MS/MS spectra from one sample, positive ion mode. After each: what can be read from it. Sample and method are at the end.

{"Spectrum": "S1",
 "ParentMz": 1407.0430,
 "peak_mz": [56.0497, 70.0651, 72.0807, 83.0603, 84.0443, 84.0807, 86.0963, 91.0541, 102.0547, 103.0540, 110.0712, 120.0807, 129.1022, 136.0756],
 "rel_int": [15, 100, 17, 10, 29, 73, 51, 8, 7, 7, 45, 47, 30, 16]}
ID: Low-mass fragments fit 136.0756 C8H10NO+, 129.1022 C6H13N2O+, 120.0807 C8H10N+, 110.0712 C5H8N3+, 103.0540 C8H7+, 102.0547 C4H8NO2+, 91.0541 C7H7+, 86.0963 C5H12N+, 84.0807 C5H10N+, 84.0443 C4H6NO+, 83.0603 C4H7N2+, 72.0807 C4H10N+, 70.0651 C4H8N+, 56.0497 C3H6N+. Elutes at 299 s.

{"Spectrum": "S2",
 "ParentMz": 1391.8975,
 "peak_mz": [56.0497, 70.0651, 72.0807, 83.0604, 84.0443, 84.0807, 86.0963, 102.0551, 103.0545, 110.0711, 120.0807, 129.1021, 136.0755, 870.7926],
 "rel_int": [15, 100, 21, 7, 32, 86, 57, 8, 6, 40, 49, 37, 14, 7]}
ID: Low-mass fragments fit 136.0755 C8H10NO+, 129.1021 C6H13N2O+, 120.0807 C8H10N+, 110.0711 C5H8N3+, 103.0545 C8H7+, 102.0551 C4H8NO2+, 86.0963 C5H12N+, 84.0807 C5H10N+, 84.0443 C4H6NO+, 83.0604 C4H7N2+, 72.0807 C4H10N+, 70.0651 C4H8N+, 56.0497 C3H6N+. Elutes at 299 s.

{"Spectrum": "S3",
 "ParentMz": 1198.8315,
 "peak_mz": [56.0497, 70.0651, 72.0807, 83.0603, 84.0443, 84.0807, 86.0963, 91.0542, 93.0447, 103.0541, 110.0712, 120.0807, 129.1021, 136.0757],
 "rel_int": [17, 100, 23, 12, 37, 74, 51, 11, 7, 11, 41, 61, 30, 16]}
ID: Low-mass fragments fit 136.0757 C8H10NO+, 129.1021 C6H13N2O+, 120.0807 C8H10N+, 110.0712 C5H8N3+, 103.0541 C8H7+, 93.0447 C5H5N2+, 91.0542 C7H7+, 86.0963 C5H12N+, 84.0807 C5H10N+, 84.0443 C4H6NO+, 83.0603 C4H7N2+, 72.0807 C4H10N+, 70.0651 C4H8N+, 56.0497 C3H6N+. Elutes at 300 s.

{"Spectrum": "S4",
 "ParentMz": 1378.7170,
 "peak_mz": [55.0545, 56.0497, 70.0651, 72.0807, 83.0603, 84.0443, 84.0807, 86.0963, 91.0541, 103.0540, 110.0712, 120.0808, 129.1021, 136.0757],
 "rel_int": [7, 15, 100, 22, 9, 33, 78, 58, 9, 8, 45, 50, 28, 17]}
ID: Low-mass fragments fit 136.0757 C8H10NO+, 129.1021 C6H13N2O+, 120.0808 C8H10N+, 110.0712 C5H8N3+, 103.0540 C8H7+, 91.0541 C7H7+, 86.0963 C5H12N+, 84.0807 C5H10N+, 84.0443 C4H6NO+, 83.0603 C4H7N2+, 72.0807 C4H10N+, 70.0651 C4H8N+, 56.0497 C3H6N+, 55.0545 C4H7+. Elutes at 301 s.

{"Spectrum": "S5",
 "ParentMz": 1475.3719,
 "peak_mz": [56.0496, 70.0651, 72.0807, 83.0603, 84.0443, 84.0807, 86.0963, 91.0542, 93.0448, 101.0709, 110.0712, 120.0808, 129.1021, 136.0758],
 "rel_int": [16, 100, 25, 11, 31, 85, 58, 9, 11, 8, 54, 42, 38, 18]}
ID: Low-mass fragments fit 136.0758 C8H10NO+, 129.1021 C6H13N2O+, 120.0808 C8H10N+, 110.0712 C5H8N3+, 101.0709 C4H9N2O+, 93.0448 C5H5N2+, 91.0542 C7H7+, 86.0963 C5H12N+, 84.0807 C5H10N+, 84.0443 C4H6NO+, 83.0603 C4H7N2+, 72.0807 C4H10N+, 70.0651 C4H8N+, 56.0496 C3H6N+. Elutes at 302 s.

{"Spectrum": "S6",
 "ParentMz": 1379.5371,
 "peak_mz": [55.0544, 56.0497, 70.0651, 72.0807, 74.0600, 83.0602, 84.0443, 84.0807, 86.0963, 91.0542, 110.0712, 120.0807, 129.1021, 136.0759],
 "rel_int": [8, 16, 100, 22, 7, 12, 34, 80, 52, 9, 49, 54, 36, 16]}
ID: Low-mass fragments fit 136.0759 C8H10NO+, 129.1021 C6H13N2O+, 120.0807 C8H10N+, 110.0712 C5H8N3+, 91.0542 C7H7+, 86.0963 C5H12N+, 84.0807 C5H10N+, 84.0443 C4H6NO+, 83.0602 C4H7N2+, 74.0600 C3H8NO+, 72.0807 C4H10N+, 70.0651 C4H8N+, 56.0497 C3H6N+, 55.0544 C4H7+. Elutes at 303 s.

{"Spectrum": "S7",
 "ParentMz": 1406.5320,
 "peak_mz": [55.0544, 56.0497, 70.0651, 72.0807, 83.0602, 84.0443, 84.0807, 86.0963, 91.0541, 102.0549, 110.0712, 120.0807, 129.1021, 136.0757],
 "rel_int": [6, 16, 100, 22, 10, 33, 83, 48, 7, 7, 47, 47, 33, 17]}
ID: Low-mass fragments fit 136.0757 C8H10NO+, 129.1021 C6H13N2O+, 120.0807 C8H10N+, 110.0712 C5H8N3+, 102.0549 C4H8NO2+, 91.0541 C7H7+, 86.0963 C5H12N+, 84.0807 C5H10N+, 84.0443 C4H6NO+, 83.0602 C4H7N2+, 72.0807 C4H10N+, 70.0651 C4H8N+, 56.0497 C3H6N+, 55.0544 C4H7+. Elutes at 304 s.

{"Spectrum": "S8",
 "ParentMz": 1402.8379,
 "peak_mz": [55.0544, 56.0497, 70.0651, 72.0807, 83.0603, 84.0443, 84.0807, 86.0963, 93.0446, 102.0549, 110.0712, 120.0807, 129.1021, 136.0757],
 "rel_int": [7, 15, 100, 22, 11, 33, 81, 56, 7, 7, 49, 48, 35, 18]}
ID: Low-mass fragments fit 136.0757 C8H10NO+, 129.1021 C6H13N2O+, 120.0807 C8H10N+, 110.0712 C5H8N3+, 102.0549 C4H8NO2+, 93.0446 C5H5N2+, 86.0963 C5H12N+, 84.0807 C5H10N+, 84.0443 C4H6NO+, 83.0603 C4H7N2+, 72.0807 C4H10N+, 70.0651 C4H8N+, 56.0497 C3H6N+, 55.0544 C4H7+. Elutes at 305 s.

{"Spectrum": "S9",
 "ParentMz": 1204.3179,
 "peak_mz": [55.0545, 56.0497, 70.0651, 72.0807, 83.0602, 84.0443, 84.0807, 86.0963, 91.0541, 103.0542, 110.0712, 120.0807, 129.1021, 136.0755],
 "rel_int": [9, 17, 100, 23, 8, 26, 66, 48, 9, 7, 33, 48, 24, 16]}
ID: Low-mass fragments fit 136.0755 C8H10NO+, 129.1021 C6H13N2O+, 120.0807 C8H10N+, 110.0712 C5H8N3+, 103.0542 C8H7+, 91.0541 C7H7+, 86.0963 C5H12N+, 84.0807 C5H10N+, 84.0443 C4H6NO+, 83.0602 C4H7N2+, 72.0807 C4H10N+, 70.0651 C4H8N+, 56.0497 C3H6N+, 55.0545 C4H7+. Elutes at 306 s.

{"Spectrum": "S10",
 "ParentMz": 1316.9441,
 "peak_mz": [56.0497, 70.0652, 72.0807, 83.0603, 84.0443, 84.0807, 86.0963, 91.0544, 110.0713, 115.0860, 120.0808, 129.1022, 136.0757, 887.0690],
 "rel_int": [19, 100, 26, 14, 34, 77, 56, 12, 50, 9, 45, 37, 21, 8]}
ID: Low-mass fragments fit 136.0757 C8H10NO+, 129.1022 C6H13N2O+, 120.0808 C8H10N+, 115.0860 C5H11N2O+, 110.0713 C5H8N3+, 91.0544 C7H7+, 86.0963 C5H12N+, 84.0807 C5H10N+, 84.0443 C4H6NO+, 83.0603 C4H7N2+, 72.0807 C4H10N+, 70.0652 C4H8N+, 56.0497 C3H6N+. Elutes at 309 s.

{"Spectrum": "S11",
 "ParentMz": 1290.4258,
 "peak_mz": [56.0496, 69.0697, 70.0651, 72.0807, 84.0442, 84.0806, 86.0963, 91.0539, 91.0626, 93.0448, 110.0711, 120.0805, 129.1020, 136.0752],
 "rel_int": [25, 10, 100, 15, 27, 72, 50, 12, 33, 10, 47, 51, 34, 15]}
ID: Low-mass fragments fit 136.0752 C8H10NO+, 129.1020 C6H13N2O+, 120.0805 C8H10N+, 110.0711 C5H8N3+, 93.0448 C5H5N2+, 91.0539 C7H7+, 86.0963 C5H12N+, 84.0806 C5H10N+, 84.0442 C4H6NO+, 72.0807 C4H10N+, 70.0651 C4H8N+, 69.0697 C5H9+, 56.0496 C3H6N+. Elutes at 310 s.

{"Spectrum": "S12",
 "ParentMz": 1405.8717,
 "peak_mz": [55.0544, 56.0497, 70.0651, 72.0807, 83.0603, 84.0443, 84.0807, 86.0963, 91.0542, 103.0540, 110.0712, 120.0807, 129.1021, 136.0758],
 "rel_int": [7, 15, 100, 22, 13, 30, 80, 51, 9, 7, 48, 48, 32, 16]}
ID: Low-mass fragments fit 136.0758 C8H10NO+, 129.1021 C6H13N2O+, 120.0807 C8H10N+, 110.0712 C5H8N3+, 103.0540 C8H7+, 91.0542 C7H7+, 86.0963 C5H12N+, 84.0807 C5H10N+, 84.0443 C4H6NO+, 83.0603 C4H7N2+, 72.0807 C4H10N+, 70.0651 C4H8N+, 56.0497 C3H6N+, 55.0544 C4H7+. Elutes at 312 s.

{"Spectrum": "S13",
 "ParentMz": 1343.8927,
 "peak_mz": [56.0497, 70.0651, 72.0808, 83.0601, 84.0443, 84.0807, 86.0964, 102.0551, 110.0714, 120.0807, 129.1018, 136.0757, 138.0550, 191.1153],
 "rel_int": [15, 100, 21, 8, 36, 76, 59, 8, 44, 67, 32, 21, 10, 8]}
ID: Low-mass fragments fit 138.0550 C7H8NO2+, 136.0757 C8H10NO+, 129.1018 C6H13N2O+, 120.0807 C8H10N+, 110.0714 C5H8N3+, 102.0551 C4H8NO2+, 86.0964 C5H12N+, 84.0807 C5H10N+, 84.0443 C4H6NO+, 83.0601 C4H7N2+, 72.0808 C4H10N+, 70.0651 C4H8N+, 56.0497 C3H6N+. Elutes at 316 s.

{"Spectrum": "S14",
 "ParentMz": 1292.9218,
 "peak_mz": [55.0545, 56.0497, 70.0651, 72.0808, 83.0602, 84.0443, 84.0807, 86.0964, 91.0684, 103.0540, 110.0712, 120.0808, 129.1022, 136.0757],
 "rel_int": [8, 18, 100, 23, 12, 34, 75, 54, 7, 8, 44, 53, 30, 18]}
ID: Low-mass fragments fit 136.0757 C8H10NO+, 129.1022 C6H13N2O+, 120.0808 C8H10N+, 110.0712 C5H8N3+, 103.0540 C8H7+, 86.0964 C5H12N+, 84.0807 C5H10N+, 84.0443 C4H6NO+, 83.0602 C4H7N2+, 72.0808 C4H10N+, 70.0651 C4H8N+, 56.0497 C3H6N+, 55.0545 C4H7+. Elutes at 318 s.

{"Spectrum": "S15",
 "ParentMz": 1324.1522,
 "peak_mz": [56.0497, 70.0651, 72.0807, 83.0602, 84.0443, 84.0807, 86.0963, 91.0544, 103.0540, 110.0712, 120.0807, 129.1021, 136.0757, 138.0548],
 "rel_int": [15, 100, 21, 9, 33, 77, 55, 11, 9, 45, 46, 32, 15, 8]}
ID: Low-mass fragments fit 138.0548 C7H8NO2+, 136.0757 C8H10NO+, 129.1021 C6H13N2O+, 120.0807 C8H10N+, 110.0712 C5H8N3+, 103.0540 C8H7+, 91.0544 C7H7+, 86.0963 C5H12N+, 84.0807 C5H10N+, 84.0443 C4H6NO+, 83.0602 C4H7N2+, 72.0807 C4H10N+, 70.0651 C4H8N+, 56.0497 C3H6N+. Elutes at 318 s.

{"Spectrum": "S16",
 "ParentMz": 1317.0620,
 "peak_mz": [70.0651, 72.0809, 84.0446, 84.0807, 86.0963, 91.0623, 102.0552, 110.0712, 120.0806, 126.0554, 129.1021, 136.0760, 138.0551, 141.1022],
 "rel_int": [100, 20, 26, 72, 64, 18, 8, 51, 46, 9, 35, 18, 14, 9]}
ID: Low-mass fragments fit 141.1022 C7H13N2O+, 138.0551 C7H8NO2+, 136.0760 C8H10NO+, 129.1021 C6H13N2O+, 126.0554 C6H8NO2+, 120.0806 C8H10N+, 110.0712 C5H8N3+, 102.0552 C4H8NO2+, 86.0963 C5H12N+, 84.0807 C5H10N+, 84.0446 C4H6NO+, 72.0809 C4H10N+, 70.0651 C4H8N+. Elutes at 319 s.

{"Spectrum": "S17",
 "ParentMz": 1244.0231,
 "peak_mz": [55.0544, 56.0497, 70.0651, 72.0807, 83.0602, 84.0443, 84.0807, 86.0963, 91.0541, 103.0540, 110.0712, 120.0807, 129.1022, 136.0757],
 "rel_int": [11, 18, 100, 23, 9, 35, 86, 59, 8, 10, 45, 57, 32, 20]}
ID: Low-mass fragments fit 136.0757 C8H10NO+, 129.1022 C6H13N2O+, 120.0807 C8H10N+, 110.0712 C5H8N3+, 103.0540 C8H7+, 91.0541 C7H7+, 86.0963 C5H12N+, 84.0807 C5H10N+, 84.0443 C4H6NO+, 83.0602 C4H7N2+, 72.0807 C4H10N+, 70.0651 C4H8N+, 56.0497 C3H6N+, 55.0544 C4H7+. Elutes at 320 s.

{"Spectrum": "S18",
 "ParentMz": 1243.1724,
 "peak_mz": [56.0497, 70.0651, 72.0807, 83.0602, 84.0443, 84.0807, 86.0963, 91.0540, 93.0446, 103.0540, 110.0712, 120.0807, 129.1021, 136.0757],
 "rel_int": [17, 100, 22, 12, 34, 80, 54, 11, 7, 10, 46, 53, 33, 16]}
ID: Low-mass fragments fit 136.0757 C8H10NO+, 129.1021 C6H13N2O+, 120.0807 C8H10N+, 110.0712 C5H8N3+, 103.0540 C8H7+, 93.0446 C5H5N2+, 91.0540 C7H7+, 86.0963 C5H12N+, 84.0807 C5H10N+, 84.0443 C4H6NO+, 83.0602 C4H7N2+, 72.0807 C4H10N+, 70.0651 C4H8N+, 56.0497 C3H6N+. Elutes at 321 s.

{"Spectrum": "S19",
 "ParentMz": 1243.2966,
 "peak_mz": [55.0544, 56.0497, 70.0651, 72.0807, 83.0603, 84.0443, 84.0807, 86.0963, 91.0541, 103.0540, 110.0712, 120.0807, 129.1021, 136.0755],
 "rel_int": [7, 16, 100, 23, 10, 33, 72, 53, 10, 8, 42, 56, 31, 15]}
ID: Low-mass fragments fit 136.0755 C8H10NO+, 129.1021 C6H13N2O+, 120.0807 C8H10N+, 110.0712 C5H8N3+, 103.0540 C8H7+, 91.0541 C7H7+, 86.0963 C5H12N+, 84.0807 C5H10N+, 84.0443 C4H6NO+, 83.0603 C4H7N2+, 72.0807 C4H10N+, 70.0651 C4H8N+, 56.0497 C3H6N+, 55.0544 C4H7+. Elutes at 321 s.

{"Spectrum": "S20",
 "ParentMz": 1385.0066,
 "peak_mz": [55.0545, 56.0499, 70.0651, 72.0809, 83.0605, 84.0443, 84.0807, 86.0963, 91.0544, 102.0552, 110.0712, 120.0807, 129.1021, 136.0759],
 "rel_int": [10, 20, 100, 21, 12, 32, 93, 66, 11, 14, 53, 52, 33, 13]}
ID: Low-mass fragments fit 136.0759 C8H10NO+, 129.1021 C6H13N2O+, 120.0807 C8H10N+, 110.0712 C5H8N3+, 102.0552 C4H8NO2+, 91.0544 C7H7+, 86.0963 C5H12N+, 84.0807 C5H10N+, 84.0443 C4H6NO+, 83.0605 C4H7N2+, 72.0809 C4H10N+, 70.0651 C4H8N+, 56.0499 C3H6N+, 55.0545 C4H7+. Elutes at 321 s.

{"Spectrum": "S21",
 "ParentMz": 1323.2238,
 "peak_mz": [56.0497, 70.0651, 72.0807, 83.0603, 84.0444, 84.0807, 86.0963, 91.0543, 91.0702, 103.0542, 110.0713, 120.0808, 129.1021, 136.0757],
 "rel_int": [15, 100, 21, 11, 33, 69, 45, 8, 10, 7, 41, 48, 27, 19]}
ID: Low-mass fragments fit 136.0757 C8H10NO+, 129.1021 C6H13N2O+, 120.0808 C8H10N+, 110.0713 C5H8N3+, 103.0542 C8H7+, 91.0543 C7H7+, 86.0963 C5H12N+, 84.0807 C5H10N+, 84.0444 C4H6NO+, 83.0603 C4H7N2+, 72.0807 C4H10N+, 70.0651 C4H8N+, 56.0497 C3H6N+. Elutes at 322 s.

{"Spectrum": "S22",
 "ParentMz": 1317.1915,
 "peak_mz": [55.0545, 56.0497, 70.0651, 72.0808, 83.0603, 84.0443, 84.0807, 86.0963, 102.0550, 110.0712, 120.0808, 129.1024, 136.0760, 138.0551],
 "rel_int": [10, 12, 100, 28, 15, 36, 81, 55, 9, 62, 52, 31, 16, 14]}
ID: Low-mass fragments fit 138.0551 C7H8NO2+, 136.0760 C8H10NO+, 129.1024 C6H13N2O+, 120.0808 C8H10N+, 110.0712 C5H8N3+, 102.0550 C4H8NO2+, 86.0963 C5H12N+, 84.0807 C5H10N+, 84.0443 C4H6NO+, 83.0603 C4H7N2+, 72.0808 C4H10N+, 70.0651 C4H8N+, 56.0497 C3H6N+, 55.0545 C4H7+. Elutes at 322 s.

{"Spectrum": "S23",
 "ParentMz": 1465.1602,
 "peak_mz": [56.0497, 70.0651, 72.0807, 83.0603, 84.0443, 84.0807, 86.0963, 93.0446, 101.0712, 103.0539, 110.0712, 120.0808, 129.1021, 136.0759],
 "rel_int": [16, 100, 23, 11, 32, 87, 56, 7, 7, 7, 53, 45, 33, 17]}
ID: Low-mass fragments fit 136.0759 C8H10NO+, 129.1021 C6H13N2O+, 120.0808 C8H10N+, 110.0712 C5H8N3+, 103.0539 C8H7+, 101.0712 C4H9N2O+, 93.0446 C5H5N2+, 86.0963 C5H12N+, 84.0807 C5H10N+, 84.0443 C4H6NO+, 83.0603 C4H7N2+, 72.0807 C4H10N+, 70.0651 C4H8N+, 56.0497 C3H6N+. Elutes at 323 s.

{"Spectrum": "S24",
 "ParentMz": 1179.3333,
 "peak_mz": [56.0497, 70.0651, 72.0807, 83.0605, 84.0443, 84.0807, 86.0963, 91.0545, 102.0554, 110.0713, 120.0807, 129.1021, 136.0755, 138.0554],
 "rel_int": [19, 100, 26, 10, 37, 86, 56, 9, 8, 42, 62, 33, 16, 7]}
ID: Low-mass fragments fit 138.0554 C7H8NO2+, 136.0755 C8H10NO+, 129.1021 C6H13N2O+, 120.0807 C8H10N+, 110.0713 C5H8N3+, 102.0554 C4H8NO2+, 91.0545 C7H7+, 86.0963 C5H12N+, 84.0807 C5H10N+, 84.0443 C4H6NO+, 83.0605 C4H7N2+, 72.0807 C4H10N+, 70.0651 C4H8N+, 56.0497 C3H6N+. Elutes at 323 s.

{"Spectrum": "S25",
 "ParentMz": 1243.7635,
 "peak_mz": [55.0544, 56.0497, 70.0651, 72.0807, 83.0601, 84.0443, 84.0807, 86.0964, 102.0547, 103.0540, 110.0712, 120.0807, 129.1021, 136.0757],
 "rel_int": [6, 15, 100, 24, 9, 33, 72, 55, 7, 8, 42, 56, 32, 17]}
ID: Low-mass fragments fit 136.0757 C8H10NO+, 129.1021 C6H13N2O+, 120.0807 C8H10N+, 110.0712 C5H8N3+, 103.0540 C8H7+, 102.0547 C4H8NO2+, 86.0964 C5H12N+, 84.0807 C5H10N+, 84.0443 C4H6NO+, 83.0601 C4H7N2+, 72.0807 C4H10N+, 70.0651 C4H8N+, 56.0497 C3H6N+, 55.0544 C4H7+. Elutes at 324 s.

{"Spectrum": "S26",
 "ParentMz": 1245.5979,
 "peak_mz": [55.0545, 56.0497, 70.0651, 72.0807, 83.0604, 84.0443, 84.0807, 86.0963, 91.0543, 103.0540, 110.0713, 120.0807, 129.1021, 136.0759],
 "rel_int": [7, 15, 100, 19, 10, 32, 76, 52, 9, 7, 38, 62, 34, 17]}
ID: Low-mass fragments fit 136.0759 C8H10NO+, 129.1021 C6H13N2O+, 120.0807 C8H10N+, 110.0713 C5H8N3+, 103.0540 C8H7+, 91.0543 C7H7+, 86.0963 C5H12N+, 84.0807 C5H10N+, 84.0443 C4H6NO+, 83.0604 C4H7N2+, 72.0807 C4H10N+, 70.0651 C4H8N+, 56.0497 C3H6N+, 55.0545 C4H7+. Elutes at 324 s.

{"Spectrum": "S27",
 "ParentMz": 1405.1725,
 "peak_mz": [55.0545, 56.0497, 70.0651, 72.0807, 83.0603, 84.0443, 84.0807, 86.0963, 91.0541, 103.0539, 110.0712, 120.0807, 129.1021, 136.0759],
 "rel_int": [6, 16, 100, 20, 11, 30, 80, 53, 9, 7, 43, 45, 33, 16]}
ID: Low-mass fragments fit 136.0759 C8H10NO+, 129.1021 C6H13N2O+, 120.0807 C8H10N+, 110.0712 C5H8N3+, 103.0539 C8H7+, 91.0541 C7H7+, 86.0963 C5H12N+, 84.0807 C5H10N+, 84.0443 C4H6NO+, 83.0603 C4H7N2+, 72.0807 C4H10N+, 70.0651 C4H8N+, 56.0497 C3H6N+, 55.0545 C4H7+. Elutes at 325 s.

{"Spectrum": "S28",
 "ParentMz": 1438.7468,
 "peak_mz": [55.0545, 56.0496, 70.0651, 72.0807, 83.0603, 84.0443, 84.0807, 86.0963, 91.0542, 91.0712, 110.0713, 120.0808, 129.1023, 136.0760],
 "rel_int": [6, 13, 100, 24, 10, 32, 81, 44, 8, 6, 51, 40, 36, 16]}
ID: Low-mass fragments fit 136.0760 C8H10NO+, 129.1023 C6H13N2O+, 120.0808 C8H10N+, 110.0713 C5H8N3+, 91.0542 C7H7+, 86.0963 C5H12N+, 84.0807 C5H10N+, 84.0443 C4H6NO+, 83.0603 C4H7N2+, 72.0807 C4H10N+, 70.0651 C4H8N+, 56.0496 C3H6N+, 55.0545 C4H7+. Elutes at 327 s.

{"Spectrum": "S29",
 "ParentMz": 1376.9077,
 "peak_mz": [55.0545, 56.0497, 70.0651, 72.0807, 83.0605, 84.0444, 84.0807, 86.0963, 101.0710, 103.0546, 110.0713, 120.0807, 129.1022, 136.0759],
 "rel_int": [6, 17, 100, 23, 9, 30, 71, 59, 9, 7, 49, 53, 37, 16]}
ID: Low-mass fragments fit 136.0759 C8H10NO+, 129.1022 C6H13N2O+, 120.0807 C8H10N+, 110.0713 C5H8N3+, 103.0546 C8H7+, 101.0710 C4H9N2O+, 86.0963 C5H12N+, 84.0807 C5H10N+, 84.0444 C4H6NO+, 83.0605 C4H7N2+, 72.0807 C4H10N+, 70.0651 C4H8N+, 56.0497 C3H6N+, 55.0545 C4H7+. Elutes at 331 s.

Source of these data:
Organism or sample type: Mus musculus
Acquired on: Q Exactive
Extract: 70% methanol
Material: blood serum
Title: BAAT knockout mouse metabolome
